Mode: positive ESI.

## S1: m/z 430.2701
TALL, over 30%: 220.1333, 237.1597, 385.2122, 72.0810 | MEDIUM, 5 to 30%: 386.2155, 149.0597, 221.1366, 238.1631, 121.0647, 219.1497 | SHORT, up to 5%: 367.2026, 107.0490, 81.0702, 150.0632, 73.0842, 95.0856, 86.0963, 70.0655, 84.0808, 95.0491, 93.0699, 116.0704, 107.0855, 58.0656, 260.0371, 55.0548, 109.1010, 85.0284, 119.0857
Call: Precursor loses C2H7N to 385.2122. Low-mass fragments fit 72.0810 C4H10N+. Ranked ion formulas (unconfirmed): C24H36N3O4+ 0.14. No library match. Retention time: 3.0 min.

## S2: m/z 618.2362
TALL, over 30%: 148.0038 | MEDIUM, 5 to 30%: 395.2555, 520.2700 [C26H43NNaO6S+], 502.2592, 484.2478, 396.2592, 521.2731, 538.2780 [C26H45NNaO7S+], 503.2624, 485.2510 | SHORT, up to 5%: 359.2345, 337.2527, 377.2444, 537.2682, 301.1066, 287.1385, 412.2523, 413.2654, 86.0964, 539.2805, 70.0654, 327.0868, 464.2690, 149.0078, 140.0707, 394.2416, 338.2565, 319.2425, 289.1546, 148.0757, 411.2500, 360.2359, 149.0598, 161.0600, 393.2411, 195.0648
Call: [M+Na]+ of C26H45NO10S2; a weak lead is 3-Sulfocholyltaurine, CC(CCC(=O)NCCS(=O)(=O)O)C1CCC2C3C(O)CC4CC(OS(=O)(=O)O)CCC4(C)C3CC(O)C12C or something close to it. Class: Steroids and steroid derivatives. Estimated probability 0.52. Retention time: 3.0 min.
Chance of each structure for C26H45NO10S2 [M+Na]+: 0.14 3-Sulfocholyltaurine, CC(CCC(=O)NCCS(=O)(=O)O)C1CCC2C3C(O)CC4CC(OS(=O)(=O)O)CCC4(C)C3CC(O)C12C; 0.09 CC(CCC(=O)NCCS(=O)(=O)O)C1CCC2C3C(OS(=O)(=O)O)CC4CC(O)CCC4(C)C3CC(O)C12C; 0.07 CC(CCC(=O)NCCS(=O)(=O)O)C1CCC2C3C(OS(=O)(=O)O)C(O)C4CC(O)CCC4(C)C3CCC12C; 0.70 other

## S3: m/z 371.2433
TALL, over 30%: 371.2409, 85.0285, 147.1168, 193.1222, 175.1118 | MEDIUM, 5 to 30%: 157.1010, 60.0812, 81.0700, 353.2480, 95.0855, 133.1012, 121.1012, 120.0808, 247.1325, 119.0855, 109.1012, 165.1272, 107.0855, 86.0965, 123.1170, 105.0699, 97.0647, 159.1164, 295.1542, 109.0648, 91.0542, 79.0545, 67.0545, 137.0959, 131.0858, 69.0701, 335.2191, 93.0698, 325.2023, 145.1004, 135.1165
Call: Precursor loses C2H6O to 325.2023. Low-mass fragments fit 159.1164 C12H15+, 157.1010 C12H13+, 147.1168 C11H15+, 135.1165 C10H15+, 131.0858 C10H11+, 123.1170 C9H15+, 120.0808 C8H10N+, 119.0855 C9H11+, 109.1012 C8H13+, 107.0855 C8H11+, 105.0699 C8H9+, 95.0855 C7H11+, 93.0698 C7H9+, 91.0542 C7H7+, 86.0965 C5H12N+, 85.0285 C4H5O2+, 81.0700 C6H9+, 79.0545 C6H7+, 69.0701 C5H9+, 67.0545 C5H7+, 60.0812 C3H10N+. Often a marker: 120.0808 (phenylalanine immonium), 86.0965 (leucine or isoleucine immonium), 85.0285 (the acylcarnitine marker); isomers are possible. Ranked ion formulas (unconfirmed): C21H31N4O2+ 0.09. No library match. Retention time: 3.0 min.

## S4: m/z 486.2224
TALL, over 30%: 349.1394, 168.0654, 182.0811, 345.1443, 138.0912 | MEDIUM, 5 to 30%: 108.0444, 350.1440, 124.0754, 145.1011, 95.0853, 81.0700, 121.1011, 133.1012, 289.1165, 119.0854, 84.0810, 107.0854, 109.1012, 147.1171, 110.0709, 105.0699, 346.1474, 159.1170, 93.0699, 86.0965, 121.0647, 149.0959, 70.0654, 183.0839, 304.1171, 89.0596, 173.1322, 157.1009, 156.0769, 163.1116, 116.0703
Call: Low-mass fragments fit 173.1322 C13H17+, 159.1170 C12H15+, 157.1009 C12H13+, 147.1171 C11H15+, 145.1011 C11H13+, 119.0854 C9H11+, 116.0703 C5H10NO2+, 109.1012 C8H13+, 107.0854 C8H11+, 105.0699 C8H9+, 95.0853 C7H11+, 93.0699 C7H9+, 89.0596 C4H9O2+, 86.0965 C5H12N+, 84.0810 C5H10N+, 81.0700 C6H9+, 70.0654 C4H8N+. No confident formula. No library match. Retention time: 3.0 min.

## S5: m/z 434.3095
TALL, over 30%: 335.2209 [C20H31O4+], 123.1168 [C9H15+], 81.0702 [C6H9+], 109.1014 [C8H13+], 121.1011, 95.0855 [C7H11+], 70.0654 [C4H8N+], 107.0854 [C8H11+], 353.2308 [C20H33O5+], 107.0490 [C7H7O+], 119.0856 [C9H11+], 137.0962 [C9H13O+], 317.2122 [C20H29O3+], 123.0805 [C8H11O+], 193.1225 [C12H17O2+], 95.0491 [C6H7O+], 133.1011, 135.1169 [C10H15+], 145.1012 [C11H13+], 105.0699 [C8H9+], 69.0703 [C5H9+], 149.0961 [C10H13O+], 86.0965 [C5H12N+], 308.1118, 159.1170 [C12H15+] | MEDIUM, 5 to 30%: 91.0541 [C7H7+], 84.0809 [C5H10N+], 99.0805 [C6H11O+], 153.0910 [C9H13O2+], 67.0546 [C5H7+], 125.0961 [C8H13O+], 135.0804 [C9H11O+], 109.0647 [C7H9O+], 125.0597 [C7H9O2+], 167.1064 [C10H15O2+], 93.0699 [C7H9+]
Call: Best ion formula, uncertain: C22H44NO7+. Estimated probability 0.55. Retention time: 3.0 min.

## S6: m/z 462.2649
TALL, over 30%: 126.0219 [C2H8NO3S+], 337.2522 [C24H33O+], 462.2670 [precursor], 319.2418 [C24H31+], 209.1325 [C16H17+] | MEDIUM, 5 to 30%: 227.1434 [C16H19O+], 208.0638 [C7H14NO4S+], 338.2556, 199.1480 [C15H19+], 159.1169 [C12H15+], 213.1637 [C16H21+], 308.1119, 227.1788 [C17H23+], 107.0855 [C8H11+], 320.2451, 185.1322 [C14H17+], 145.1011 [C11H13+], 157.1013 [C12H13+], 211.1480 [C16H19+], 133.1010, 81.0700 [C6H9+], 241.1950 [C18H25+], 119.0854 [C9H11+], 95.0855 [C7H11+], 225.1638 [C17H21+], 105.0698 [C8H9+], 171.1168 [C13H15+], 147.1169 [C11H15+], 150.0584 [C5H12NO2S+], 109.1011 [C8H13+], 161.1325 [C12H17+], 121.1012, 93.0699 [C7H9+], 85.0649 [C5H9O+], 131.0855 [C10H11+], 183.1168 [C14H15+]
Call: Best ion formula, uncertain: C26H40NO4S+. May be an in-source fragment. Estimated probability 0.64. Retention time: 3.1 min.

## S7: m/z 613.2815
TALL, over 30%: 462.2672 [C22H40NO9+], 337.2522, 126.0219 [C2H8NO3S+], 463.2704, 480.2777 [C22H42NO10+] | MEDIUM, 5 to 30%: 319.2417, 498.2881, 227.1432 [C16H19O+], 209.1326, 208.0639 [C7H14NO4S+], 338.2556, 481.2811, 213.1638 [C16H21+], 227.1784 [C17H23+], 159.1168 [C12H15+], 199.1479 [C15H19+], 516.2984 [C26H46NO7S+], 320.2452, 499.2917 | SHORT, up to 5%: 241.1950 [C18H25+], 185.1324, 211.1482, 225.1633, 107.0855, 145.1011, 241.1583, 210.1358, 133.1012, 157.1013, 147.1168, 228.1470, 229.1588, 81.0702, 161.1328, 295.2413, 223.1478
Call: [M+NH4]+ of C26H45NO10S2; a weak lead is 3-Sulfocholyltaurine, CC(CCC(=O)NCCS(=O)(=O)O)C1CCC2C3C(O)CC4CC(OS(=O)(=O)O)CCC4(C)C3CC(O)C12C or something close to it. Estimated probability 0.52. Retention time: 3.1 min.
Chance of each structure for C26H45NO10S2 [M+NH4]+: 0.28 3-Sulfocholyltaurine, CC(CCC(=O)NCCS(=O)(=O)O)C1CCC2C3C(O)CC4CC(OS(=O)(=O)O)CCC4(C)C3CC(O)C12C; 0.14 CC(CCC(=O)NCCS(=O)(=O)O)C1CCC2C3C(OS(=O)(=O)O)CC4CC(O)CCC4(C)C3CC(O)C12C; 0.03 CC(CCC(=O)NCCS(=O)(=O)O)C1CCC2C3C(O)CC4CC(O)CCC4(C)C3CC(OS(=O)(=O)O)C12C (in silico); 0.55 other

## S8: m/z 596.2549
TALL, over 30%: 462.2671 [C22H40NO9+], 126.0219 [C2H8NO3S+], 337.2522 [C24H33O+], 463.2703, 319.2416 [C24H31+] | MEDIUM, 5 to 30%: 209.1325 [C16H17+], 227.1432 [C16H19O+], 208.0638 [C7H14NO4S+], 338.2556, 213.1638 [C16H21+], 199.1480 [C15H19+], 227.1785 [C17H23+], 159.1169 [C12H15+], 480.2773 [C22H42NO10+], 320.2449, 107.0855 [C8H11+], 241.1949 [C18H25+], 185.1325 [C14H17+], 211.1480 [C16H19+], 145.1012 [C11H13+], 157.1012 [C12H13+], 133.1012, 225.1637 [C17H21+], 171.1169 [C13H15+], 147.1169 [C11H15+], 81.0700 [C6H9+], 95.0856 [C7H11+], 119.0855 [C9H11+] | SHORT, up to 5%: 183.1168 [C14H15+], 85.0649 [C5H9O+], 295.2414 [C22H31+], 223.1478 [C17H19+], 105.0698 [C8H9+], 161.1327 [C12H17+], 131.0855, 121.1011
Call: [M+H]+ of C26H45NO10S2; a weak lead is 3-Sulfocholyltaurine, CC(CCC(=O)NCCS(=O)(=O)O)C1CCC2C3C(O)CC4CC(OS(=O)(=O)O)CCC4(C)C3CC(O)C12C or something close to it. Class: Steroids and steroid derivatives. Estimated probability 0.52. Retention time: 3.1 min.
Chance of each structure for C26H45NO10S2 [M+H]+: 0.40 3-Sulfocholyltaurine, CC(CCC(=O)NCCS(=O)(=O)O)C1CCC2C3C(O)CC4CC(OS(=O)(=O)O)CCC4(C)C3CC(O)C12C; 0.13 CC(CCC(=O)NCCS(=O)(=O)O)C1CCC2C3C(OS(=O)(=O)O)CC4CC(O)CCC4(C)C3CC(O)C12C; 0.06 CC(CCC(=O)NCCS(=O)(=O)O)C1CCC2C3C(OS(=O)(=O)O)C(O)C4CC(O)CCC4(C)C3CCC12C; 0.41 other

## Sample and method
Organism: Mus musculus
Mass spectrometer: Q Exactive
Study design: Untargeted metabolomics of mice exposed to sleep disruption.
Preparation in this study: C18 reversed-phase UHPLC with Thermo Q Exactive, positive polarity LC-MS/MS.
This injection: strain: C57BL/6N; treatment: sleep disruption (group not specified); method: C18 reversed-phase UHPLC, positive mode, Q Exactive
Data set: ONR MouseStudy
